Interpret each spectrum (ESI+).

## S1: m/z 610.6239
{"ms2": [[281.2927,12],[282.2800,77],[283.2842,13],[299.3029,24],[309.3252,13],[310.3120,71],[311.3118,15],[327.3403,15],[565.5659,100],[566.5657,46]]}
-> Tentative composition C38H80N3O2+. Another ion of the same compound would help confirm this. RT 9.6 min.
Peaks:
  566.5657 C35H72N3O2+
  565.5659 C36H73N2O2+
  310.3120 C20H40NO+
  309.3252 C20H41N2+
  299.3029 C18H39N2O+
  282.2800 C18H36NO+
  281.2927 C18H37N2+

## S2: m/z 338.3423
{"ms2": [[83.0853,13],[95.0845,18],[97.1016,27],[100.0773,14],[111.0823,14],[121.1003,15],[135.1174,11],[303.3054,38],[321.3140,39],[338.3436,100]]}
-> Probably FA 22:1 amide, C22H43NO, as [M+H]+. RT 7.9 min.
Peaks:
  338.3436 precursor
  321.3140 C22H41O+
  303.3054 C22H39+
  135.1174 C10H15+
  121.1003 C9H13+
  97.1016 C7H13+
  95.0845 C7H11+
  83.0853 C6H11+

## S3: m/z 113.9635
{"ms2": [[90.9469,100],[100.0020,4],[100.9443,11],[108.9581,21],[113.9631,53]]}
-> Reads as inorganic or metal-containing ion. RT 10.1 min.

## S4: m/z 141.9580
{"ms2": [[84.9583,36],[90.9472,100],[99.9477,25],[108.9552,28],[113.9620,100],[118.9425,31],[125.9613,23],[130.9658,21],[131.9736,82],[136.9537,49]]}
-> Reads as inorganic or metal-containing ion. RT 10.1 min.

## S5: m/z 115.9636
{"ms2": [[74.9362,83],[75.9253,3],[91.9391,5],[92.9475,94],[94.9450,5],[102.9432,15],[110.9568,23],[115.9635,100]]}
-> Reads as inorganic or metal-containing ion. RT 10.0 min.

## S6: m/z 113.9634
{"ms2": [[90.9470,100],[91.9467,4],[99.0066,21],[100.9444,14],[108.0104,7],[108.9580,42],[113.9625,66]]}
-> Reads as inorganic or metal-containing ion. RT 10.1 min.

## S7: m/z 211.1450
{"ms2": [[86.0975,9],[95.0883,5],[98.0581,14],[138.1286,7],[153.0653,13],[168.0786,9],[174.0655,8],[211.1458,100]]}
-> Likely formula C11H18N2O2 ([M+H]+, ion C11H19N2O2+). RT 8.7 min.

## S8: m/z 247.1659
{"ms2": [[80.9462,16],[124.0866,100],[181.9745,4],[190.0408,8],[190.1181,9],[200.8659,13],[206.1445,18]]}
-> Tentative composition C12H19N6+. This scan alone may not settle the call. RT 9.9 min.
Peaks:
  124.0866 C6H10N3+

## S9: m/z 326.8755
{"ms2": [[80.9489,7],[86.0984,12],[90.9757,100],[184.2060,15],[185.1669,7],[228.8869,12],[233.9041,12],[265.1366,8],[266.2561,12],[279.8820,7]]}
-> Probably not a sample metabolite as such: salt cluster ion, C2H6O6Cl2Na4K+. This scan alone may not settle the call. RT 9.9 min.

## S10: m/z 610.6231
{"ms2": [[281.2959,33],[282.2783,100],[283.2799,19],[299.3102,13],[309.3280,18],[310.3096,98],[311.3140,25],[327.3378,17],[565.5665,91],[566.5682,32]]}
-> Tentative composition C38H80N3O2+. Another ion of the same compound would help confirm this. RT 9.6 min.
Peaks:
  565.5665 C36H73N2O2+
  327.3378 C20H43N2O+
  310.3096 C20H40NO+
  309.3280 C20H41N2+
  282.2783 C18H36NO+
  281.2959 C18H37N2+

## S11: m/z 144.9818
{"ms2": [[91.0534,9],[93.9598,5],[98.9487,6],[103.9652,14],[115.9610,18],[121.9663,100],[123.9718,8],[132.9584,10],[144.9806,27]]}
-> Tentative composition C5H2N2NaS+. This scan alone may not settle the call. Some main peaks are unassigned, so the spectrum may be mixed. RT 8.2 min.

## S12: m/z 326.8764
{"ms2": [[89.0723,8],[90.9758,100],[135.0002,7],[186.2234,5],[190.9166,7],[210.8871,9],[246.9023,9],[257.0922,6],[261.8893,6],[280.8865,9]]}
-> Reads as inorganic or metal-containing ion. RT 9.9 min.

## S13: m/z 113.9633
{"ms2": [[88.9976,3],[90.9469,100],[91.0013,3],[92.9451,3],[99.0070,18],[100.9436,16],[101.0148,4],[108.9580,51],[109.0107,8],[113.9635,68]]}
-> Reads as inorganic or metal-containing ion. RT 10.1 min.

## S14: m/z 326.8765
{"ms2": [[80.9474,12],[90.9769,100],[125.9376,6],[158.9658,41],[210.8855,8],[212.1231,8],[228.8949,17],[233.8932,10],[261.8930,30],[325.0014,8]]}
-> Probably not a sample metabolite as such: salt cluster ion, C2H6O6Cl2Na4K+. RT 9.9 min.

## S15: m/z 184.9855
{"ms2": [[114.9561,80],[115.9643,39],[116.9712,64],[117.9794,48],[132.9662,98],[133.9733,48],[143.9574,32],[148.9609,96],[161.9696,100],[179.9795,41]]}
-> Reads as inorganic or metal-containing ion. RT 10.0 min.

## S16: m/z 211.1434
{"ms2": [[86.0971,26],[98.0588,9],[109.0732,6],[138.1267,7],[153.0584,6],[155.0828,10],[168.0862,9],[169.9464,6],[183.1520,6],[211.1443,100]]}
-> Tentative composition C11H19N2O2+. RT 7.7 min.

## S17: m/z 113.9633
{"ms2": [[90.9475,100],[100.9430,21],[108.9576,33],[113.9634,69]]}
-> Reads as inorganic or metal-containing ion. RT 10.1 min.

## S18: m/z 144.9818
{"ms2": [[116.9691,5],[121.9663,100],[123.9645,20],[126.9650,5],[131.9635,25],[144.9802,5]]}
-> Reads as inorganic or metal-containing ion. RT 8.2 min.

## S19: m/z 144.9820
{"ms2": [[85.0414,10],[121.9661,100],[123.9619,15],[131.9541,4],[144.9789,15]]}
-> Reads as inorganic or metal-containing ion. RT 9.8 min.

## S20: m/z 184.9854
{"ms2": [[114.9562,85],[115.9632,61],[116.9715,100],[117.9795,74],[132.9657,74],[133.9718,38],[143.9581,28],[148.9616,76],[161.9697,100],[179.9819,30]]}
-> Reads as inorganic or metal-containing ion. RT 10.1 min.

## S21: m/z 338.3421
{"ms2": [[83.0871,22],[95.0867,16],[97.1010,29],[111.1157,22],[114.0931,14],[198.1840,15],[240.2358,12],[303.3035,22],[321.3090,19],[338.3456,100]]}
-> Neutral losses: H2O + NH3 to 303.3035. Fragments with one fitting formula: 111.1157 C8H15+, 97.1010 C7H13+, 95.0867 C7H11+. Formula: undetermined. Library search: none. RT 7.8 min.

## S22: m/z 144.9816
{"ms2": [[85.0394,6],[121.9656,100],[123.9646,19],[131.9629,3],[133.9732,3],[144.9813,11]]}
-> Reads as inorganic or metal-containing ion. This scan alone may not settle the call. RT 9.3 min.

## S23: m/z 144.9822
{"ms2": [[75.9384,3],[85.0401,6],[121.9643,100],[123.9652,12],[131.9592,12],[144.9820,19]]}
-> Reads as inorganic or metal-containing ion. RT 8.7 min.

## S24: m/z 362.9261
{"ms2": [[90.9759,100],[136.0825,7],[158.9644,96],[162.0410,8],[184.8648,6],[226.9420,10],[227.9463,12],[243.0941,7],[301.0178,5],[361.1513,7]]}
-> Probably not a sample metabolite as such: salt cluster ion, C5H5O10Na6+. This scan alone may not settle the call. RT 10.0 min.

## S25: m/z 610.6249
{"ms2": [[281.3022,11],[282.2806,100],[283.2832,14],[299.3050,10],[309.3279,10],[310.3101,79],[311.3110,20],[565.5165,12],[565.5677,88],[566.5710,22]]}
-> Tentative composition C38H80N3O2+. Another ion of the same compound would help confirm this. RT 9.6 min.
Peaks:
  565.5677 C36H73N2O2+
  310.3101 C20H40NO+
  309.3279 C20H41N2+
  299.3050 C18H39N2O+
  282.2806 C18H36NO+

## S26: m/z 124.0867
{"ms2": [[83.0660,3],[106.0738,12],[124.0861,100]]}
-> Composition C6H10N3+; not identified further. This scan alone may not settle the call. RT 8.3 min.

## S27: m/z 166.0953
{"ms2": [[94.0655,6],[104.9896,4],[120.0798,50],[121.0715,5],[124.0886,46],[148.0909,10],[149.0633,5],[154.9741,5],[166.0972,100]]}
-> Likely formula C8H11N3O ([M+H]+, ion C8H12N3O+). RT 9.2 min.

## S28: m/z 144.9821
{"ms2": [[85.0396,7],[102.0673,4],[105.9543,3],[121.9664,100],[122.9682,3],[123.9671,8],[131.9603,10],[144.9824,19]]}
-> Reads as inorganic or metal-containing ion. RT 9.3 min.

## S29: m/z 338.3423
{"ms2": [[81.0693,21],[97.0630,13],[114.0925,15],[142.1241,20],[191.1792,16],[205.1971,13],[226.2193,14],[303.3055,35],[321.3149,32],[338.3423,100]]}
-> Probably FA 22:1 amide, C22H43NO, as [M+H]+. RT 7.9 min.

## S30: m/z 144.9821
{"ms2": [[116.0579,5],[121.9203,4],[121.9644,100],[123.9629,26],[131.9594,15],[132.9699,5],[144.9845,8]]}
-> Reads as inorganic or metal-containing ion. RT 8.8 min.

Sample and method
Organism listed for the study: Escherichia coli
Instrument: maXis 4G
Study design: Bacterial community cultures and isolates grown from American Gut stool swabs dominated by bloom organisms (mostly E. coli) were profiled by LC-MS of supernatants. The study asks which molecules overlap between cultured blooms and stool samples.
Material: culture supernatant
Extract: solid-phase extraction, methanol eluate
Medium: tryptic soy broth
Study: AMG Bloom Attack
